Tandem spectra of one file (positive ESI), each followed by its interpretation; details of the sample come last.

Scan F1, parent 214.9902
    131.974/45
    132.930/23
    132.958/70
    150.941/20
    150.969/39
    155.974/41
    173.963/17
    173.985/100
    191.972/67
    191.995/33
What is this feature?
Likely inorganic or metal-containing ion. Eluted at 845 s.

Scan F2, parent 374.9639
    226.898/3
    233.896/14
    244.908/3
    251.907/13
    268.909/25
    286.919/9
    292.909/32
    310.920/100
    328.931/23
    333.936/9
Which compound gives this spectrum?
Likely inorganic or metal-containing ion. Eluted at 844 s.

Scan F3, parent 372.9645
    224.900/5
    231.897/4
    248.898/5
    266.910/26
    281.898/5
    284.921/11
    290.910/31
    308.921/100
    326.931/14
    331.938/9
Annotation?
Likely inorganic or metal-containing ion. Eluted at 847 s.

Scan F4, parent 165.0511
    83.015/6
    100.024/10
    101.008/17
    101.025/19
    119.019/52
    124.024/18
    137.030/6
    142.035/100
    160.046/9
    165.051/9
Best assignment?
Reads as magnesium adduct ion (MgC6H9N2O2+). Eluted at 845 s.

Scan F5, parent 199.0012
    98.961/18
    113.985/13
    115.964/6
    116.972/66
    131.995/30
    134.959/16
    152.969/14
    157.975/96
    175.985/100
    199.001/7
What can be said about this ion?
Likely inorganic or metal-containing ion. Eluted at 846 s.

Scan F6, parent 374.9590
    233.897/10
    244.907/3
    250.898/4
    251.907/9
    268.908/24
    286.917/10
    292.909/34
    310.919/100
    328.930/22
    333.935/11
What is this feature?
Likely inorganic or metal-containing ion. Eluted at 847 s.

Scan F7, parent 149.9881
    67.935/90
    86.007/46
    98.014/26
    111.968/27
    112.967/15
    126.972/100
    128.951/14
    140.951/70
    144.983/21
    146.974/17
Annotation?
Likely inorganic or metal-containing ion. Eluted at 846 s.

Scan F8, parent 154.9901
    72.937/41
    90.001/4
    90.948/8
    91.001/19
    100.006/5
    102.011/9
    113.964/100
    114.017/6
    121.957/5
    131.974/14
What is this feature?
Reads as iron adduct ion (FeC4H7N2O+). Eluted at 845 s.

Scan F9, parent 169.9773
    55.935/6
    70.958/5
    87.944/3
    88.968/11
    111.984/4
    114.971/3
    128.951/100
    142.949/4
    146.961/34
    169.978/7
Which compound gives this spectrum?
Likely inorganic or metal-containing ion. Eluted at 845 s.

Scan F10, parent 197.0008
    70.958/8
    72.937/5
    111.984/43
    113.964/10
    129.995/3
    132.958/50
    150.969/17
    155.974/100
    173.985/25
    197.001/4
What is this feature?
Likely inorganic or metal-containing ion. Eluted at 847 s.

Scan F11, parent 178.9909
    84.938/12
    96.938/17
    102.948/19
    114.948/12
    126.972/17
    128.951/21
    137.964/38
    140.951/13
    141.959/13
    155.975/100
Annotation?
Likely inorganic or metal-containing ion. Eluted at 846 s.

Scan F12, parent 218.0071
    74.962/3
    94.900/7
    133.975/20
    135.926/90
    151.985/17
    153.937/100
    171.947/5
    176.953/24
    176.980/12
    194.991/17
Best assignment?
Likely inorganic or metal-containing ion. Eluted at 845 s.

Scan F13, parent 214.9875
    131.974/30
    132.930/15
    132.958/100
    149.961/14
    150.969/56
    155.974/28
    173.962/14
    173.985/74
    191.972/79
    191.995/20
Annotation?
Likely inorganic or metal-containing ion. Eluted at 846 s.

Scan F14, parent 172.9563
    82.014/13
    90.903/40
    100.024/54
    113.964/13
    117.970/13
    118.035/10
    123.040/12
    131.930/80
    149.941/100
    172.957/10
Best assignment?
Likely inorganic or metal-containing ion. Eluted at 847 s.

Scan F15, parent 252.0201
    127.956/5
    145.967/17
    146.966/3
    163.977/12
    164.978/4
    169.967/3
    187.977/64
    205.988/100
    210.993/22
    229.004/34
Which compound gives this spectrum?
Likely inorganic or metal-containing ion. Eluted at 847 s.

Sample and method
Sample origin: E. coli strain K12
Acquired on: Q Exactive
Preparation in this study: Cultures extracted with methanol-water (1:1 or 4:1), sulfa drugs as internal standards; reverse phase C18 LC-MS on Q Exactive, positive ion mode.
Sample: material: bacterial culture; method: reverse phase C18, positive mode, Q Exactive; setting: anaerobic; extract: methanol-water 1:1; medium: PBS 1x enriched with chemical compounds; time: 72 h
Title: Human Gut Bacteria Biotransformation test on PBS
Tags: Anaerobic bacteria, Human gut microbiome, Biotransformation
